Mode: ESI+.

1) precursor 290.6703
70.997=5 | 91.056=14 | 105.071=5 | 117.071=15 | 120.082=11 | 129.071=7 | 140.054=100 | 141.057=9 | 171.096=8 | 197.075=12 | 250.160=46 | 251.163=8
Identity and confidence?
No confident match or formula. Retention time: 5.1 min.

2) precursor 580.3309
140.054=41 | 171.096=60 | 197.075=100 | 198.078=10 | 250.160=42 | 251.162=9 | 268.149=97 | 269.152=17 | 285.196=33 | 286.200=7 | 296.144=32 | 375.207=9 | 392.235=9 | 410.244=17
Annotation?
Tentatively CC(C)c1nc(CN(C)C(=O)NC(C(=O)NC(Cc2ccccc2)CC(O)C(N)Cc2ccccc2)C(C)C)cs1 or a related isomer (C32H45N5O3S, [M+H]+). Class: Carboxylic acids and derivatives. Retention time: 5.1 min.
Peak assignments: m/z 392.235 C24H30N3O2+; m/z 375.207 C24H27N2O2+; m/z 197.075 C9H13N2OS+; m/z 171.096 C8H15N2S+; m/z 140.054 C7H10NS+
Possible structures for C32H45N5O3S [M+H]+ (probability): CC(C)c1nc(CN(C)C(=O)NC(C(=O)NC(Cc2ccccc2)CC(O)C(N)Cc2ccccc2)C(C)C)cs1 0.48; none of these 0.52

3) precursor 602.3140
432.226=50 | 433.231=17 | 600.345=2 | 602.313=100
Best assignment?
Likely CC(C)c1nc(CN(C)C(=O)NC(C(=O)NC(Cc2ccccc2)CC(O)C(N)Cc2ccccc2)C(C)C)cs1 (C32H45N5O3S, [M+Na]+). Retention time: 5.1 min.
Possible structures for C32H45N5O3S [M+Na]+ (probability): CC(C)c1nc(CN(C)C(=O)NC(C(=O)NC(Cc2ccccc2)CC(O)C(N)Cc2ccccc2)C(C)C)cs1 0.76; none of these 0.24

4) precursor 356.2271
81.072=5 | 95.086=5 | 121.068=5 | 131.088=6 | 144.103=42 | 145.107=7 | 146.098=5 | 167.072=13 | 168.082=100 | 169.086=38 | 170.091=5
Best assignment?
Composition C19H34NO3S+; not identified further. This scan alone may not settle the call. Retention time: 5.1 min.
Peak assignments: m/z 168.082 C12H10N+; m/z 167.072 C9H11O3+; m/z 146.098 C10H12N+; m/z 144.103 C7H14NO2+; m/z 131.088 C10H11+; m/z 121.068 C5H13OS+; m/z 95.086 C7H11+; m/z 81.072 C6H9+

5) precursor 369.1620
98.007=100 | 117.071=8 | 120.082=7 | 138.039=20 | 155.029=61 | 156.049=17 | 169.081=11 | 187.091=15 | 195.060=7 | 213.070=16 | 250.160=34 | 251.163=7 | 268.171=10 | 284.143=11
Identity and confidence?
Low-mass fragments fit 120.082 C8H10N+, 117.071 C9H9+. Retention time: 5.3 min.

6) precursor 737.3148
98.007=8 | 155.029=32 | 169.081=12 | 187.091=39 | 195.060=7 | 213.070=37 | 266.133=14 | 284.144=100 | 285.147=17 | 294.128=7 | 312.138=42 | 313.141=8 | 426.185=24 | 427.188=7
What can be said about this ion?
[M+H]+ of C37H48N6O6S2; best candidate, uncertain: Hydroxy Ritonavir, CC(C)C(NC(=O)N(C)Cc1csc(C(C)(C)O)n1)C(=O)NC(Cc1ccccc1)CC(O)C(Cc1ccccc1)NC(=O)OCc1cncs1. Class: Carboxylic acids and derivatives. Retention time: 5.3 min.
Peak assignments: m/z 195.060 C9H11N2OS+; m/z 187.091 C8H15N2OS+; m/z 169.081 C8H13N2S+; m/z 155.029 C6H7N2OS+; m/z 98.007 C4H4NS+
Possible structures for C37H48N6O6S2 [M+H]+ (probability): Hydroxy Ritonavir, CC(C)C(NC(=O)N(C)Cc1csc(C(C)(C)O)n1)C(=O)NC(Cc1ccccc1)CC(O)C(Cc1ccccc1)NC(=O)OCc1cncs1 0.67; none of these 0.33

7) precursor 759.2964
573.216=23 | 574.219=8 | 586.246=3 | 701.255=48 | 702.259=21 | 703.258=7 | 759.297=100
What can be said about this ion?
[M+Na]+ of C37H48N6O6S2; best candidate, uncertain: Hydroxy Ritonavir, CC(C)C(NC(=O)N(C)Cc1csc(C(C)(C)O)n1)C(=O)NC(Cc1ccccc1)CC(O)C(Cc1ccccc1)NC(=O)OCc1cncs1. Retention time: 5.3 min.
Possible structures for C37H48N6O6S2 [M+Na]+ (probability): Hydroxy Ritonavir, CC(C)C(NC(=O)N(C)Cc1csc(C(C)(C)O)n1)C(=O)NC(Cc1ccccc1)CC(O)C(Cc1ccccc1)NC(=O)OCc1cncs1 0.57; none of these 0.43

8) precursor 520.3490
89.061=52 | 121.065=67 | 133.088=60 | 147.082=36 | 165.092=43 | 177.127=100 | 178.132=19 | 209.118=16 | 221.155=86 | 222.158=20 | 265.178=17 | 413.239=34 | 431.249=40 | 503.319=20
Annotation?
Ion C26H50NO9+, likely [M+NH4]+ of C26H46O9; structure open. Retention time: 5.6 min.
Peak assignments: m/z 221.155 C14H21O2+; m/z 209.118 C12H17O3+; m/z 165.092 C10H13O2+; m/z 147.082 C10H11O+; m/z 133.088 C6H13O3+; m/z 121.065 C8H9O+; m/z 89.061 C4H9O2+
Possible structures for C26H46O9 [M+NH4]+ (probability): CC(C)(C)c1ccc(OCCOCCOCCOCCOCCOCCOCCOCCO)cc1 (in silico) 0.13; none of these 0.87

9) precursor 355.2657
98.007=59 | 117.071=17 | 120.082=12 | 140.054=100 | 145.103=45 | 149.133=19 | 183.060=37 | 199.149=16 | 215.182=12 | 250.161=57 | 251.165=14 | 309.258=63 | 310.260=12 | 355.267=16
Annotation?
Low-mass fragments fit 120.082 C8H10N+. Retention time: 5.6 min.

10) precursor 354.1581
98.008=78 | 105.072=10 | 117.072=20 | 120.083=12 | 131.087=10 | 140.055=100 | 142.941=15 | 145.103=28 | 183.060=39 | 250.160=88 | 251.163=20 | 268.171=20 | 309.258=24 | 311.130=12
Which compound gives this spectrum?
Low-mass fragments fit 145.103 C11H13+, 131.087 C10H11+, 120.083 C8H10N+. Retention time: 5.7 min.

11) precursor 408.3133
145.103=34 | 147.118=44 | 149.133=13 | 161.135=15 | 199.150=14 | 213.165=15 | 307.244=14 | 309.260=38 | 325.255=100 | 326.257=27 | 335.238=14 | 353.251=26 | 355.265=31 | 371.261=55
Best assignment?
[M+NH4]+ of C24H38O4; probably 12-Ketolithocholic acid, CC(CCC(=O)O)C1CCC2C3CCC4CC(O)CCC4(C)C3CC(=O)C12C or a near isomer. Class: Steroids and steroid derivatives. Retention time: 5.7 min.
Peak assignments: m/z 355.265 C24H35O2+ (2 H2O + NH3 lost); m/z 325.255 C23H33O+ (CH9NO3 lost); m/z 309.260 C23H33+ (CH9NO4 lost); m/z 307.244 C23H31+; m/z 213.165 C16H21+; m/z 199.150 C15H19+; m/z 161.135 C12H17+; m/z 149.133 C11H17+; m/z 147.118 C11H15+; m/z 145.103 C11H13+
Possible structures for C24H38O4 [M+NH4]+ (probability): 12-Ketolithocholic acid, CC(CCC(=O)O)C1CCC2C3CCC4CC(O)CCC4(C)C3CC(=O)C12C 0.39; 7alpha-hydroxy-3-oxo-5beta-cholan-24-oate, CC(CCC(=O)O)C1CCC2C3C(O)CC4CC(=O)CCC4(C)C3CCC12C 0.08; 7beta-Hydroxy-12-oxo-5beta-cholan-24-oic Acid, CC(CCC(=O)O)C1CCC2C3C(O)CC4CCCCC4(C)C3CC(=O)C12C 0.05; CC(CCC(=O)O)C1CCC2C3CC(=O)C4CC(O)CCC4(C)C3CCC12C 0.03; none of these 0.45

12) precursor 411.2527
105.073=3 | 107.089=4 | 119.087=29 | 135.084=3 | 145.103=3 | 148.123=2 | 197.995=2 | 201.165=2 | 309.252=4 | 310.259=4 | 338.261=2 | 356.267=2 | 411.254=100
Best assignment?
[M+Na]+ of C24H36O4; best candidate, uncertain: 3,12-Diketocholanic acid, CC(CCC(=O)O)C1CCC2C3CCC4CC(=O)CCC4(C)C3CC(=O)C12C. Retention time: 5.7 min.
Peak assignments: m/z 411.254 C24H36NaO4+ (precursor); m/z 201.165 C15H21+; m/z 145.103 C11H13+; m/z 119.087 C9H11+
Possible structures for C24H36O4 [M+Na]+ (probability): 3,12-Diketocholanic acid, CC(CCC(=O)O)C1CCC2C3CCC4CC(=O)CCC4(C)C3CC(=O)C12C 0.55; 3,7-Diketocholanic acid, CC(CCC(=O)O)C1CCC2C3C(=O)CC4CC(=O)CCC4(C)C3CCC12C 0.11; 3,6-Diketocholanic acid, CC(CCC(=O)O)C1CCC2C3CC(=O)C4CC(=O)CCC4(C)C3CCC12C 0.09; none of these 0.25

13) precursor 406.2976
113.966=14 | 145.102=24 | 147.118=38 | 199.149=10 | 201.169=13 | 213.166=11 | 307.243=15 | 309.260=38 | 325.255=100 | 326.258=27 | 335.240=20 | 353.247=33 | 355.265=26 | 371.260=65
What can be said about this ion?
Ion C24H40NO4+, likely [M+NH4]+ of C24H36O4; structure open. Retention time: 5.7 min.
Peak assignments: m/z 371.260 C24H35O3+ (H2O + NH3 lost); m/z 353.247 C24H33O2+ (2 H2O + NH3 lost); m/z 335.240 C24H31O+ (H9NO3 lost); m/z 325.255 C23H33O+ (CH7NO3 lost); m/z 309.260 C23H33+ (CH7NO4 lost); m/z 307.243 C23H31+ (CH9NO4 lost); m/z 213.166 C16H21+; m/z 199.149 C15H19+; m/z 147.118 C11H15+; m/z 145.102 C11H13+
Possible structures (probability): 3,12-Diketocholanic acid, CC(CCC(=O)O)C1CCC2C3CCC4CC(=O)CCC4(C)C3CC(=O)C12C as [M+NH4]+ 0.49; CC(CCC(N)=O)C1CCC2C3C(O)CC4CC(O)CCC4(C)C3CC(=O)C12C as [M+H]+ 0.04; 7,12-Dioxo-5beta-cholan-24-oic acid, CC(CCC(=O)O)C1CCC2C3C(=O)CC4CCCCC4(C)C3CC(=O)C12C as [M+NH4]+ 0.03; none of these 0.44

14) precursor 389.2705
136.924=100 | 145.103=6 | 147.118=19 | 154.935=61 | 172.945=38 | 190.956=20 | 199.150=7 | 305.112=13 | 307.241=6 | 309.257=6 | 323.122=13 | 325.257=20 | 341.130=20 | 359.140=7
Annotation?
Best ion formula, uncertain: C24H37O4+. Much of the strong signal is not assigned to this ion. Retention time: 5.8 min.

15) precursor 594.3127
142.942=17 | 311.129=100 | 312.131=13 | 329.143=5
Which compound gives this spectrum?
Tentative formulas, best first: C29H49NNaO8S+, score 0.11. Retention time: 5.8 min.

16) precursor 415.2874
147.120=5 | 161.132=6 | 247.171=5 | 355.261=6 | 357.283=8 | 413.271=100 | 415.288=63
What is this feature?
Composition C24H40NaO4+; not identified further. This scan alone may not settle the call. Much of the strong signal is not assigned to this ion. Retention time: 6.0 min.

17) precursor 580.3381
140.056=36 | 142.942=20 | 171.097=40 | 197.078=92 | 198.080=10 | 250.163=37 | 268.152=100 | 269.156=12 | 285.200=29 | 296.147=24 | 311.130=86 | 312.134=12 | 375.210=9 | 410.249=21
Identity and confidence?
Tentatively CC(C)c1nc(CN(C)C(=O)NC(C(=O)NC(Cc2ccccc2)CC(O)C(N)Cc2ccccc2)C(C)C)cs1 or a related isomer (C32H45N5O3S, [M+H]+). Retention time: 6.1 min.
Peak assignments: m/z 311.130 C20H15N4+; m/z 268.152 C13H22N3OS+; m/z 197.078 C9H13N2OS+; m/z 171.097 C8H15N2S+
Possible structures for C32H45N5O3S [M+H]+ (probability): CC(C)c1nc(CN(C)C(=O)NC(C(=O)NC(Cc2ccccc2)CC(O)C(N)Cc2ccccc2)C(C)C)cs1 0.45; none of these 0.55

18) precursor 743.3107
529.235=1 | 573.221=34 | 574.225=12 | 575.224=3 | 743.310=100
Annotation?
[M+Na]+ of C37H48N6O5S2; best candidate, uncertain: Ritonavir, CC(C)c1nc(CN(C)C(=O)NC(C(=O)NC(Cc2ccccc2)CC(O)C(Cc2ccccc2)NC(=O)OCc2cncs2)C(C)C)cs1. This scan alone may not settle the call. Retention time: 6.1 min.
Possible structures for C37H48N6O5S2 [M+Na]+ (probability): Ritonavir, CC(C)c1nc(CN(C)C(=O)NC(C(=O)NC(Cc2ccccc2)CC(O)C(Cc2ccccc2)NC(=O)OCc2cncs2)C(C)C)cs1 0.61; CC(C)c1nc(CN(C)C(=O)NC(C(=O)NC(Cc2ccccc2)C(O)CC(Cc2ccccc2)NC(=O)OCc2cncs2)C(C)C)cs1 0.03; none of these 0.36

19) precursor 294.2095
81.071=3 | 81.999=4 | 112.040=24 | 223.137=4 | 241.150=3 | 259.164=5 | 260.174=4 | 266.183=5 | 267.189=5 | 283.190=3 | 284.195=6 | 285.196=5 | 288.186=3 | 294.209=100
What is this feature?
Low-mass fragments fit 81.071 C6H9+. Tentative formulas, best first: C17H28NO3+, score 0.30. Retention time: 6.3 min.

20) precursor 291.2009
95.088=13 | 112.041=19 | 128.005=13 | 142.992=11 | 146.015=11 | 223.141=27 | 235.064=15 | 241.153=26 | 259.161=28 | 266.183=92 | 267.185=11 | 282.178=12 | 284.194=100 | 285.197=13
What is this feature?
Neutral losses: C5H8 to 223.141. Low-mass fragments fit 95.088 C7H11+. Retention time: 6.3 min.

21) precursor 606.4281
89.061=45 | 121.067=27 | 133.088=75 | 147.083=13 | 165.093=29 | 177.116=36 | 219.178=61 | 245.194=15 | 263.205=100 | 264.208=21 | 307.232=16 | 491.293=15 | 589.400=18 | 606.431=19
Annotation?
Composition C31H60NO10+; not identified further. This scan alone may not settle the call. Retention time: 6.5 min.
Peak assignments: m/z 606.431 C31H60NO10+ (precursor); m/z 589.400 C31H57O10+ (NH3 lost); m/z 491.293 C24H43O10+; m/z 263.205 C17H27O2+; m/z 245.194 C17H25O+; m/z 219.178 C15H23O+; m/z 165.093 C10H13O2+; m/z 147.083 C10H11O+; m/z 133.088 C6H13O3+; m/z 121.067 C8H9O+; m/z 89.061 C4H9O2+

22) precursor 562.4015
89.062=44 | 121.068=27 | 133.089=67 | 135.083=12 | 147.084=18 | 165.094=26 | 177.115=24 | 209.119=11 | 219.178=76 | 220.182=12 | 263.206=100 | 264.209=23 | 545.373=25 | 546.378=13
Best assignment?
Ion C29H56NO9+, likely [M+NH4]+ of C29H52O9; structure open. This scan alone may not settle the call. Retention time: 6.5 min.
Peak assignments: m/z 545.373 C29H53O9+ (NH3 lost); m/z 263.206 C17H27O2+; m/z 219.178 C15H23O+; m/z 209.119 C12H17O3+; m/z 177.115 C8H17O4+; m/z 135.083 C9H11O+; m/z 133.089 C6H13O3+; m/z 121.068 C8H9O+

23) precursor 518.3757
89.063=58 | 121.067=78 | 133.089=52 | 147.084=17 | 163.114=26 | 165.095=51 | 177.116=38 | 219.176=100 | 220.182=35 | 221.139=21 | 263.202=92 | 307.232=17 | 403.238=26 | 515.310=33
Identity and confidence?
Best ion formula, uncertain: C27H52NO8+. This scan alone may not settle the call. Retention time: 6.5 min.
Peak assignments: m/z 403.238 C20H35O8+; m/z 263.202 C17H27O2+; m/z 219.176 C15H23O+; m/z 163.114 C11H15O+; m/z 121.067 C8H9O+

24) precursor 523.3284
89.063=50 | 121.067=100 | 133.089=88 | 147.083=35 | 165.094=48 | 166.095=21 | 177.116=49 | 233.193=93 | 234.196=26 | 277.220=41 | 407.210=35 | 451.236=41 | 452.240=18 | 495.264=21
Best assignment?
Best ion formula, uncertain: C27H48NaO8+. This ion alone may not settle the call. Retention time: 6.5 min.
Peak assignments: m/z 451.236 C22H36NaO8+ (C5H12 lost); m/z 407.210 C20H32NaO7+; m/z 277.220 C18H29O2+; m/z 233.193 C16H25O+; m/z 165.094 C10H13O2+; m/z 147.083 C10H11O+; m/z 121.067 C8H9O+

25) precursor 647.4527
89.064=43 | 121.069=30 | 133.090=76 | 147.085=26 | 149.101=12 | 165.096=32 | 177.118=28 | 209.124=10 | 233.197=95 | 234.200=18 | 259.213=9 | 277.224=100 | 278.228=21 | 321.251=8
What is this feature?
Best ion formula, uncertain: C33H63N2O10+. This ion alone may not settle the call. Retention time: 6.6 min.

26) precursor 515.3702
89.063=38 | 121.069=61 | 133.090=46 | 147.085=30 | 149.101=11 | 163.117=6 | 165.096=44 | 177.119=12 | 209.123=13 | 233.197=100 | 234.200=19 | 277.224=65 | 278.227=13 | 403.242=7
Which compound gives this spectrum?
Best ion formula, uncertain: C27H51N2O7+. This ion alone may not settle the call. Retention time: 6.6 min.

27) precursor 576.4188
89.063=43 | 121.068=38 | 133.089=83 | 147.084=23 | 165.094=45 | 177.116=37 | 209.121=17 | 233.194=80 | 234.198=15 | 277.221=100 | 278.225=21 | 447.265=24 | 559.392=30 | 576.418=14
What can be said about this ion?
Composition C30H58NO9+; not identified further. This scan alone may not settle the call. Retention time: 6.7 min.
Peak assignments: m/z 576.418 C30H58NO9+ (precursor); m/z 559.392 C30H55O9+ (NH3 lost); m/z 447.265 C22H39O9+; m/z 277.221 C18H29O2+; m/z 233.194 C16H25O+

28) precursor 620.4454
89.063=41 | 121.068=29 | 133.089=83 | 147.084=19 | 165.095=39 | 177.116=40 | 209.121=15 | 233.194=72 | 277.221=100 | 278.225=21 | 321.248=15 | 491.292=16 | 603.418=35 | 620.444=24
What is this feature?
Composition C32H62NO10+; not identified further. This scan alone may not settle the call. Retention time: 6.7 min.
Peak assignments: m/z 620.444 C32H62NO10+ (precursor); m/z 603.418 C32H59O10+ (NH3 lost); m/z 491.292 C24H43O10+; m/z 277.221 C18H29O2+; m/z 233.194 C16H25O+

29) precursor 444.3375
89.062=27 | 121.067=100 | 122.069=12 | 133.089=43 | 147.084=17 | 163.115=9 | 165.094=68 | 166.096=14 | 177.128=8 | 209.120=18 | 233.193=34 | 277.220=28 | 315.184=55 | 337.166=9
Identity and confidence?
[M+NH4]+ of C24H42O6; best candidate, uncertain: CC(C)(C)CC(C)(C)c1ccc(OCCOCCOCCOCCOCCO)cc1. Class: Benzene and substituted derivatives. Retention time: 6.8 min.
Peak assignments: m/z 315.184 C16H27O6+; m/z 233.193 C16H25O+; m/z 209.120 C12H17O3+; m/z 177.128 C12H17O+; m/z 165.094 C10H13O2+; m/z 163.115 C11H15O+; m/z 121.067 C8H9O+
Possible structures for C24H42O6 [M+NH4]+ (probability): CC(C)(C)CC(C)(C)c1ccc(OCCOCCOCCOCCOCCO)cc1 0.67; CCCCCC(C)(C)c1ccc(OCCOCCOCCOCCOCCO)cc1 0.04; none of these 0.29

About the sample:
Species: Homo sapiens
Mass spectrometer: maXis
Preparation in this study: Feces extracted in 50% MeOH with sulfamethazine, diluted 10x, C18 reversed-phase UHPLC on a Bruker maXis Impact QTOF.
Treatment: with buffer
Extract: 50% methanol
Method: C18 RP-UHPLC, Bruker maXis Impact
Clinical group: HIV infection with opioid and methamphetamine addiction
Material: feces
Dataset: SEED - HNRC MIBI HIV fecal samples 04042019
